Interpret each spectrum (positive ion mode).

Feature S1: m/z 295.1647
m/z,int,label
95.0601,125,C5H7N2+
118.0642,101,C8H8N+
119.0486,368,C8H7O+
120.0779,157,
129.1013,139,C6H13N2O+
133.0433,99,
133.0738,184,
134.0586,122,C8H8NO+
136.0742,999,C8H10NO+
137.0806,128,C5H13O4+
137.1045,120,
149.1021,151,
153.0025,100,
167.0560,96,
195.1121,802,C10H15N2O2+
196.1111,107,C14H14N+
197.1243,96,
209.1075,105,C14H13N2+
211.1196,120,C11H17NO3+•
228.1282,96,
251.1426,123,
295.1655,633,precursor
C15H23N2O4+; most likely C15H22N2O4 as [M+H]+. No structure assigned. (p = 0.89). RT 2.2 min.
Structure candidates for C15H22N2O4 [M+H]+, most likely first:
  2-(6-aminohexanoylamino)-3-(4-hydroxyphenyl)propanoic acid, NCCCCCC(=O)NC(Cc1ccc(O)cc1)C(=O)O (0.07)
  H-Tyr-Ile-OH, CCC(C)C(NC(=O)C(N)Cc1ccc(O)cc1)C(=O)O (0.07)
  H-Tyr-Leu-OH, CC(C)CC(NC(=O)C(N)Cc1ccc(O)cc1)C(=O)O (0.06)
  H-Leu-Tyr-OH, CC(C)CC(N)C(=O)NC(Cc1ccc(O)cc1)C(=O)O (0.04)
  Ile-Tyr, CCC(C)C(N)C(=O)NC(Cc1ccc(O)cc1)C(=O)O (0.04)
  something else (0.72)

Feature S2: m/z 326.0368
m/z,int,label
103.0514,229,
110.0627,251,
120.0789,214,
144.1066,212,
154.0905,248,
188.0168,291,
195.1124,212,
207.1116,546,
210.1090,475,
232.0305,216,
233.0349,999,C9H7N5OS+•
234.0350,219,
246.0450,741,C10H8N5OS+
250.9906,195,C8H5N5OS2+•
260.0226,312,C10H6N5O2S+
261.0320,905,C10H7N5O2S+•
264.0005,317,C9H6N5OS2+ (*c1sc2nc3nc(N)[nH]c(=O)c3nc2c1SC)
265.0063,236,C9H7N5OS2+•
279.0224,239,C10H9N5OS2+•
279.9962,684,C9H6N5O2S2+
295.0161,323,
308.0262,719,C11H10N5O2S2+
Likely Urothion, CSc1c(C(O)CO)sc2nc3nc(N)[nH]c(=O)c3nc12 (C11H11N5O3S2, [M+H]+). (p = 0.73). RT 1.7 min.
Structure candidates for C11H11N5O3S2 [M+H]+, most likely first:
  Urothion, CSc1c(C(O)CO)sc2nc3nc(N)[nH]c(=O)c3nc12 (0.73)
  something else (0.27)

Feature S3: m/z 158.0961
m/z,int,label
95.9530,61,
96.9056,54,
97.9670,82,
103.0502,59,
114.9473,58,
115.0559,117,
117.0575,265,C8H7N+•
118.0616,64,
128.0547,112,
129.0497,63,
130.0679,107,
131.0713,57,
133.0493,153,
134.0630,59,
141.0630,61,
142.0637,260,C10H8N+
143.0730,999,C10H9N+•
144.0753,55,
146.0649,56,
148.0414,55,
156.0797,112,
158.0963,259,precursor
C11H12N+; most likely C11H11N as [M+H]+. No structure assigned. A better scan would help confirm this. (p = 0.93). RT 2.1 min.

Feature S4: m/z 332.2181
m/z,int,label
101.0698,66,C4H9N2O+
110.0984,72,
112.0797,153,
118.0836,73,
120.0814,210,C8H10N+
128.1068,234,C7H14NO+
129.1026,81,C6H13N2O+
130.0665,79,
136.0775,86,
156.1031,78,
161.0692,72,
168.9974,93,
173.1282,999,C8H17N2O2+
183.1141,92,
187.1434,213,C9H19N2O2+
188.0697,84,
188.1372,79,
189.0952,83,
197.0876,67,
201.1242,122,C9H17N2O3+
216.0954,81,
286.1437,69,
Best ion formula, uncertain: C15H30N3O5+. (p = 0.63). RT 2.4 min.
Structure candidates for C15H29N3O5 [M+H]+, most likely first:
  Thr-Val-Leu, CC(C)CC(NC(=O)C(NC(=O)C(N)C(C)O)C(C)C)C(=O)O (0.14)
  Thr-Val-Ile, CCC(C)C(NC(=O)C(NC(=O)C(N)C(C)O)C(C)C)C(=O)O (0.11)
  Ser-Ile-Ile, CCC(C)C(NC(=O)C(NC(=O)C(N)CO)C(C)CC)C(=O)O (0.08)
  Ser-Ile-Leu, CCC(C)C(NC(=O)C(N)CO)C(=O)NC(CC(C)C)C(=O)O (0.03)
  something else (0.64)

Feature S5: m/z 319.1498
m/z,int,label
110.0681,160,
124.0394,108,C6H6NO2+
140.0810,138,C6H10N3O+
140.1077,107,C8H14NO+
141.0664,122,C6H9N2O2+
146.0865,137,
151.0570,123,
159.1122,500,C7H15N2O2+
161.1105,214,
173.1284,113,
202.0137,107,
204.1204,124,
211.0796,126,
231.0733,165,C10H9N5O2+•
233.1386,137,C12H17N4O+
259.1167,233,C13H15N4O2+
260.1243,129,C13H16N4O2+•
277.1297,999,C13H17N4O3+
278.1333,108,
284.1104,270,
302.1212,263,
304.1579,151,
Best ion formula, uncertain: C14H19N6O3+. A better scan would help confirm this. (p = 0.60). RT 2.2 min.

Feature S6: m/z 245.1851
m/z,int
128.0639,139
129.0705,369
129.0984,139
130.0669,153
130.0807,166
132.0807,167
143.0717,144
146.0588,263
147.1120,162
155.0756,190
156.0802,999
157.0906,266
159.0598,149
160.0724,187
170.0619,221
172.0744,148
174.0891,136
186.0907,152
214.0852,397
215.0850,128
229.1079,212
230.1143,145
Fragments with one fitting formula: 147.1120 C6H15N2O2+. RT 1.7 min.

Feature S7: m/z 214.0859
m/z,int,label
115.0533,114,C9H7+
127.0502,64,
130.0623,121,
132.0819,70,
139.0492,66,
140.0032,92,
141.0704,99,C11H9+
144.0802,322,C10H10N+
153.0195,63,
154.0640,374,C11H8N+
155.0685,85,
157.8985,67,
161.0538,66,
166.0638,108,C12H8N+
167.0722,475,C12H9N+•
168.0797,999,C12H10N+
169.0847,206,
172.0751,64,C11H10NO+
175.9774,80,
195.1165,64,
198.0260,65,
201.1092,74,
C13H12NO2+; most likely C13H11NO2 as [M+H]+. No structure assigned. (p = 0.87). RT 2.1 min.
Structure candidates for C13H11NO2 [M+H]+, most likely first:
  5-(1H-indol-3-yl)penta-2,4-dienoic acid, O=C(O)C=CC=Cc1c[nH]c2ccccc12 (0.05)
  2-(3H-pyrrolo[1,2-a]indol-3-yl)acetic acid, O=C(O)CC1C=Cn2c1cc1ccccc12 (0.05)
  something else (0.90)

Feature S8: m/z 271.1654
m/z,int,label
94.0655,181,C6H8N+
108.0418,139,
108.0788,82,
120.0798,107,C8H10N+
126.0901,98,C7H12NO+
130.0634,92,
134.0968,196,C9H12N+
136.0758,383,C8H10NO+
136.1008,74,
137.0772,92,
143.1417,104,C9H19O+
152.0704,122,C8H10NO2+
153.1025,78,C8H13N2O+
154.0849,177,C8H12NO2+
170.0881,138,
188.0871,121,
213.0909,83,
224.1062,93,
225.1636,106,
226.0471,137,
227.1170,91,
271.1642,999,precursor
Best ion formula, uncertain: C13H23N2O4+. (p = 0.53). RT 2.1 min.

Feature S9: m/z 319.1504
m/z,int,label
114.0900,92,
120.0455,102,
132.0456,124,
143.1174,129,C7H15N2O+
150.0549,148,C8H8NO2+
154.0584,79,
159.1132,709,C7H15N2O2+
161.1086,86,
173.1282,176,
189.1055,89,
202.0957,134,
231.0758,357,C12H11N2O3+
232.1081,144,C12H14N3O2+
233.0877,89,
233.1386,149,C12H17N4O+
242.0920,84,C13H12N3O2+
259.1168,510,C13H15N4O2+
277.1284,999,C13H17N4O3+
278.1289,175,
284.1130,320,C14H14N5O2+
302.1247,324,C14H16N5O3+
319.1470,144,precursor
Best ion formula, uncertain: C14H19N6O3+. (p = 0.74). RT 2.4 min.

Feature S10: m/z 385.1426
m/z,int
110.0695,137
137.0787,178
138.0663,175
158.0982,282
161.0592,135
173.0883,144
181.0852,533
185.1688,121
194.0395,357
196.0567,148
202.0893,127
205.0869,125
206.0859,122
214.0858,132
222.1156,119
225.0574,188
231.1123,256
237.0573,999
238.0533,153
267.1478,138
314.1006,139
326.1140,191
No confident match or formula. RT 2.2 min.

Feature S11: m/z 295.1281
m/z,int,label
103.0533,262,C8H7+
107.0474,95,
119.0501,148,
120.0809,999,C8H10N+
121.0846,123,
131.0465,90,
136.0751,550,C8H10NO+
151.0740,122,C9H11O2+
154.1250,82,
161.0768,104,
164.0790,111,
166.0816,182,
175.1165,90,
179.1158,88,
186.0906,163,C12H12NO+
197.1310,141,
210.1084,89,
232.0948,205,C13H14NO3+
248.1229,85,
251.1326,97,
279.1126,99,
293.1512,95,
Tentatively Glutamylphenylalanine, NC(CCC(=O)NC(Cc1ccccc1)C(=O)O)C(=O)O (C14H18N2O5, [M+H]+). Likely class: Carboxylic acids and derivatives. (p = 0.56). RT 1.7 min.
Structure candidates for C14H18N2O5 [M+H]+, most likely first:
  Glutamylphenylalanine, NC(CCC(=O)NC(Cc1ccccc1)C(=O)O)C(=O)O (0.56)
  something else (0.44)

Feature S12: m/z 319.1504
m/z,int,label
111.0531,69,
132.0439,130,C8H6NO+
141.0638,63,
143.1185,105,C7H15N2O+
150.0566,91,
151.0589,91,
159.1113,699,
160.1160,113,
173.1286,65,
174.1303,66,
187.0879,118,
230.0895,78,
231.0753,365,C12H11N2O3+
233.1385,171,C12H17N4O+
259.1176,363,C13H15N4O2+
260.1176,96,
277.1293,999,C13H17N4O3+
278.1327,116,
284.1135,396,C14H14N5O2+
302.1248,190,C14H16N5O3+
303.1269,96,
319.1503,272,precursor
Best ion formula, uncertain: C14H19N6O3+. (p = 0.74). RT 2.4 min.

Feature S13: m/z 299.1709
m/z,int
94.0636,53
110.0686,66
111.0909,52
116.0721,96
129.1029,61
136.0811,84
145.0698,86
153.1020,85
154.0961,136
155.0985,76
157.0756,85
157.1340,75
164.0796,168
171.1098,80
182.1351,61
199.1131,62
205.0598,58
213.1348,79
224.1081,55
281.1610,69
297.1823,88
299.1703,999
Mass differences fit H2O to 281.1610. Fragments with one fitting formula: 157.1340 C8H17N2O+, 129.1029 C6H13N2O+, 111.0909 C6H11N2+. RT 2.3 min.

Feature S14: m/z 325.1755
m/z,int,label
95.0621,54,
101.0597,127,C5H9O2+
107.0603,97,C6H7N2+
110.0681,56,
116.0685,54,
120.0805,51,C8H10N+
126.0552,57,C6H8NO2+
130.0650,59,C9H8N+
164.0852,59,
183.1074,67,
185.1643,96,C10H21N2O+
189.1005,152,C11H13N2O+
194.1214,72,
205.1003,63,
207.1120,999,C11H15N2O2+
208.1169,231,
210.1100,66,
225.1241,85,C11H17N2O3+
226.1302,63,
255.1303,76,
307.1663,65,C16H23N2O4+
325.1748,672,precursor
Best ion formula, uncertain: C16H25N2O5+. (p = 0.55). RT 2.4 min.

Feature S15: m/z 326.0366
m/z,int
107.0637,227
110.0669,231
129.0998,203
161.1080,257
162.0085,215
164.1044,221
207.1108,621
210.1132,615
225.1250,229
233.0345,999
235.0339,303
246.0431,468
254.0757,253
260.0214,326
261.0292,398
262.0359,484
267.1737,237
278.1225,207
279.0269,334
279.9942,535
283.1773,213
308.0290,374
Likely Urothion, CSc1c(C(O)CO)sc2nc3nc(N)[nH]c(=O)c3nc12 (C11H11N5O3S2, [M+H]+). RT 1.6 min.

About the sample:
Listed for the study as a whole: Homo sapiens, Rattus norvegicus
Acquired on: maXis
Preparation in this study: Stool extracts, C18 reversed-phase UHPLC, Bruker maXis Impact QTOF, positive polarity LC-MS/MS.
Sample metadata: material: stool; method: C18 RP-UHPLC, positive mode, Bruker maXis Impact
Dataset: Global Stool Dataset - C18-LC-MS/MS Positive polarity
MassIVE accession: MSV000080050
